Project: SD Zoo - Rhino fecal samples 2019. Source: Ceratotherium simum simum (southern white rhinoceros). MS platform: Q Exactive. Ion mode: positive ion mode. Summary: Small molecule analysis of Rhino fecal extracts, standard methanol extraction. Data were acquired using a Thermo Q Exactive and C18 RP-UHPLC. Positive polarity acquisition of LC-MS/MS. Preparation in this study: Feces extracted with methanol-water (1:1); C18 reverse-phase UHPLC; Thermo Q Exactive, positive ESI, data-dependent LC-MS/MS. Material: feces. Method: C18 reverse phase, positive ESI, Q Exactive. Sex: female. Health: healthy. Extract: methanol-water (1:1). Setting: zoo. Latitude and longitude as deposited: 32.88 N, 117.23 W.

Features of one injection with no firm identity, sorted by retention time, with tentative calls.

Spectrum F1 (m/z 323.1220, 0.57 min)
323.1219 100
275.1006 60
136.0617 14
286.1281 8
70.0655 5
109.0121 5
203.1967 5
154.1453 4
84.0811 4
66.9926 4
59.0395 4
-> Tentative composition C13H20N2NaO6+. Another ion of the same compound would help confirm this.

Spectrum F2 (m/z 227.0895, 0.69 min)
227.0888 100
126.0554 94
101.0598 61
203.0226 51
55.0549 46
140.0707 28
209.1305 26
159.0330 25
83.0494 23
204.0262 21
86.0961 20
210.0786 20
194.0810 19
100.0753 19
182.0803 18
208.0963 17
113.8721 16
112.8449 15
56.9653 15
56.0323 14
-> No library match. Formula: undetermined. Small ions: 101.0598 C5H9O2+, 83.0494 C5H7O+.

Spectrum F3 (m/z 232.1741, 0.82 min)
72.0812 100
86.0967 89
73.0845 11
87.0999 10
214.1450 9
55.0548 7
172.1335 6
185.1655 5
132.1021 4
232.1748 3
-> Tentatively ValylIsoleucine, CCC(C)C(NC(=O)C(N)C(C)C)C(=O)O or a related isomer (C11H22N2O3, [M+H]+). Class: Carboxylic acids and derivatives. The selected precursor is its M+1 isotope peak.
